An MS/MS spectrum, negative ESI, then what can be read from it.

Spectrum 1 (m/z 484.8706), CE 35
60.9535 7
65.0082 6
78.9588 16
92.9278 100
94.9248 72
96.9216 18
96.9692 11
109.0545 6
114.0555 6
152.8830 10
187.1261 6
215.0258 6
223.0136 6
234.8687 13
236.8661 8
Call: Likely inorganic or metal-containing ion. Observed at 40 s.

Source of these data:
Source: Vibrio cholerae
MS platform: Thermo Fusion Orbitrap
Study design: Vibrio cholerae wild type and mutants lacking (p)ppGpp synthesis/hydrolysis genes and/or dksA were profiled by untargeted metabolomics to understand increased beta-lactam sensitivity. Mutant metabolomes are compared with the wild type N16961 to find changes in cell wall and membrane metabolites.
Method: rp neg
Genotype: wild type
Material: bacterial cells
Strain: N16961 background
Sample: sample source: Bacterial origin
Title: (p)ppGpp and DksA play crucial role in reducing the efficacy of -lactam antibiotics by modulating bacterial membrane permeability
